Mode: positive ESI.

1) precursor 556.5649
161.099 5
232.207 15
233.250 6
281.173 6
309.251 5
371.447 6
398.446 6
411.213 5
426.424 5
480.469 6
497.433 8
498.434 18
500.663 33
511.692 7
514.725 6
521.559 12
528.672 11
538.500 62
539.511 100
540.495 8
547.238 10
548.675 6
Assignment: Best ion formula, uncertain: C35H74NO3+. Eluted at 4007 s.

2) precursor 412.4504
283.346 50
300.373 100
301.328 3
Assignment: Composition C27H58NO+; not identified further. A better scan would help confirm this. Eluted at 4008 s.

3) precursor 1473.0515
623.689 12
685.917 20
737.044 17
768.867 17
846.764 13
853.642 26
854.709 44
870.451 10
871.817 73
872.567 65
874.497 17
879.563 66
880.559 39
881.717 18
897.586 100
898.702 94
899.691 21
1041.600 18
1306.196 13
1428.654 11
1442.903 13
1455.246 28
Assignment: Best ion formula, uncertain: C81H152NO17P2+. Some main peaks are unassigned, so the spectrum may be mixed. Eluted at 4010 s.

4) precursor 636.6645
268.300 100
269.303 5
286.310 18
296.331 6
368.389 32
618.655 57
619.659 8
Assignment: Tentatively N-[(2S,3R)-3-hydroxyoctadecan-2-yl]tetracosanamide, CCCCCCCCCCCCCCCCCCCCCCCC(=O)NC(C)C(O)CCCCCCCCCCCCCCC or a related isomer (C42H85NO2, [M+H]+). Estimated probability 0.52. Eluted at 4016 s.
Ranked candidates for C42H85NO2 [M+H]+: N-[(2S,3R)-3-hydroxyoctadecan-2-yl]tetracosanamide, CCCCCCCCCCCCCCCCCCCCCCCC(=O)NC(C)C(O)CCCCCCCCCCCCCCC, p=0.52; N-(1-hydroxyoctadecan-2-yl)tetracosanamide, CCCCCCCCCCCCCCCCCCCCCCCC(=O)NC(CO)CCCCCCCCCCCCCCCC, p=0.05; none of these, p=0.43
Peaks: 268.300 C18H38N+; 286.310 C18H40NO+; 296.331 C20H42N+; 368.389 C24H50NO+; 618.655 C42H84NO+ (loss of H2O)

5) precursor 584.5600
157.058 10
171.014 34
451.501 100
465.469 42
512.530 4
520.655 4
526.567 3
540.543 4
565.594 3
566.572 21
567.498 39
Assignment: Best ion formula, uncertain: C36H74NO4+. A better scan would help confirm this. Some main peaks are unassigned, so the spectrum may be mixed. Eluted at 4019 s.

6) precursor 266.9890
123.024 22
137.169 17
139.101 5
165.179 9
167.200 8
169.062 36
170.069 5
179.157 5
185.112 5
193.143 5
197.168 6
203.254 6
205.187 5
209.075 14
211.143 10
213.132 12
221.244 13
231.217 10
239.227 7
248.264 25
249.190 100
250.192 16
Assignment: Reads as inorganic or metal-containing ion. A better scan would help confirm this. Estimated probability 0.78. Eluted at 4021 s.

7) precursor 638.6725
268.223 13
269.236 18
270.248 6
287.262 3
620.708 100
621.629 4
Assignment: Best ion formula, uncertain: C42H86NO2+. The selected precursor is its M+2 isotope peak. Eluted at 4026 s.

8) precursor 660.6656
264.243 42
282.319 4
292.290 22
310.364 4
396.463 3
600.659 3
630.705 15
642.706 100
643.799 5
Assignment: Reads as inorganic or metal-containing ion. Estimated probability 0.80. Eluted at 4030 s.

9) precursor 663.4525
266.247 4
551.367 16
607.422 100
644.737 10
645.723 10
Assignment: Composition C42H64O4P+; not identified further. A better scan would help confirm this. Eluted at 4036 s.

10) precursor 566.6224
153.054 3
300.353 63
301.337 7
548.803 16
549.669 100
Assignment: Best ion formula, uncertain: C38H80NO+. A better scan would help confirm this. Some main peaks are unassigned, so the spectrum may be mixed. Eluted at 4040 s.

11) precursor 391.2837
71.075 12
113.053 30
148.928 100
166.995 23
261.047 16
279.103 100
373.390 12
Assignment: Best ion formula, uncertain: C24H39O4+. A better scan would help confirm this. Some main peaks are unassigned, so the spectrum may be mixed. Eluted at 4043 s.

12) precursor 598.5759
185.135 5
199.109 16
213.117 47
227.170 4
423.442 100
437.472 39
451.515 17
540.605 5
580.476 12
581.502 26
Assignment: Best ion formula, uncertain: C37H76NO4+. A better scan would help confirm this. Estimated probability 0.73. Eluted at 4045 s.
Peaks: 437.472 C30H61O+ (loss of C7H15NO3)

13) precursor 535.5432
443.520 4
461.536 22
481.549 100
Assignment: Reads as inorganic or metal-containing ion. A better scan would help confirm this. Estimated probability 0.78. Eluted at 4046 s.

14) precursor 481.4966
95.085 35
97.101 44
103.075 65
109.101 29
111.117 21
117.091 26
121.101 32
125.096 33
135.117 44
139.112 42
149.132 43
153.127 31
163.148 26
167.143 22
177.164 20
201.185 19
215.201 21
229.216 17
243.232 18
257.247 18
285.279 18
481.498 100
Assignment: Tentatively Methyl hentriacontanoate, CCCCCCCCCCCCCCCCCCCCCCCCCCCCCCC(=O)OC or a related isomer (C32H64O2, [M+H]+). Likely class: Fatty Acyls. Estimated probability 0.51. Eluted at 4047 s.
Ranked candidates for C32H64O2 [M+H]+: Methyl hentriacontanoate, CCCCCCCCCCCCCCCCCCCCCCCCCCCCCCC(=O)OC, p=0.21; ethyl triacontanoate, CCCCCCCCCCCCCCCCCCCCCCCCCCCCCC(=O)OCC, p=0.05; hexyl hexacosanoate, CCCCCCCCCCCCCCCCCCCCCCCCCC(=O)OCCCCCC, p=0.04; none of these, p=0.70
Peaks: 95.085 C7H11+; 97.101 C7H13+; 103.075 C5H11O2+; 109.101 C8H13+; 111.117 C8H15+; 117.091 C6H13O2+; 121.101 C9H13+; 125.096 C8H13O+; 135.117 C10H15+; 139.112 C9H15O+; 149.132 C11H17+; 153.127 C10H17O+; 163.148 C12H19+; 167.143 C11H19O+; 177.164 C13H21+; 201.185 C12H25O2+; 215.201 C13H27O2+; 229.216 C14H29O2+; 243.232 C15H31O2+; 257.247 C16H33O2+; 285.279 C18H37O2+ (loss of C14H28); 481.498 precursor

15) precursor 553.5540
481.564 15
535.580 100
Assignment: Reads as inorganic or metal-containing ion. A better scan would help confirm this. Estimated probability 0.78. Eluted at 4048 s.

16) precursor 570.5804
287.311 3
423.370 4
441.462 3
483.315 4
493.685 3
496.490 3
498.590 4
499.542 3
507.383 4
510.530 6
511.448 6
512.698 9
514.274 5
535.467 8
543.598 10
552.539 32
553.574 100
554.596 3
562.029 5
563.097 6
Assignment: Best ion formula, uncertain: C36H76NO3+. A better scan would help confirm this. Eluted at 4049 s.

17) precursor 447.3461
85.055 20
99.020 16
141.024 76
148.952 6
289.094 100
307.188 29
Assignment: Best ion formula, uncertain: C28H47O4+. A better scan would help confirm this. Some main peaks are unassigned, so the spectrum may be mixed. Eluted at 4053 s.

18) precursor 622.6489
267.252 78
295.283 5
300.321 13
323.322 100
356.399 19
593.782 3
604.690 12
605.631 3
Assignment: Best ion formula, uncertain: C41H84NO2+. A better scan would help confirm this. Some main peaks are unassigned, so the spectrum may be mixed. Eluted at 4055 s.

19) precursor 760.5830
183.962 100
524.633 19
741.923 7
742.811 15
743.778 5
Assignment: Composition C42H83NO8P+; not identified further. A better scan would help confirm this. Eluted at 4057 s.

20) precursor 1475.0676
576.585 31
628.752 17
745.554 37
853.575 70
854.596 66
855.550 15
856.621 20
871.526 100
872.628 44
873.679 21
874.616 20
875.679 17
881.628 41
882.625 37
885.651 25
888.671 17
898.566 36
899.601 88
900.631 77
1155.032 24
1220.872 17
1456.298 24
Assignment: Best ion formula, uncertain: C81H154NO17P2+. Some main peaks are unassigned, so the spectrum may be mixed. Eluted at 4058 s.

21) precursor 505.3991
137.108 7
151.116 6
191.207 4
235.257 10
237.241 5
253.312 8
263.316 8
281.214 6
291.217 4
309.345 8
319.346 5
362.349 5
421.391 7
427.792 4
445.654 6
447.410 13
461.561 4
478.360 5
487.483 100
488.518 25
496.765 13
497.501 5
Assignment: Best ion formula, uncertain: C30H53N2O4+. A better scan would help confirm this. Eluted at 4063 s.

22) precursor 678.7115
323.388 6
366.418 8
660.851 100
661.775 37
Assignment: Reads as inorganic or metal-containing ion. A better scan would help confirm this. Estimated probability 0.78. Eluted at 4064 s.

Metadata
Organism or sample type: Homo sapiens
MS platform: LTQ Orbitrap Velos
Treatment: MERS-CoV delta35 mutant infection
Material: Calu-3 2B4 cells
Time: 18 hours
Method: lipidomics, positive mode
Project: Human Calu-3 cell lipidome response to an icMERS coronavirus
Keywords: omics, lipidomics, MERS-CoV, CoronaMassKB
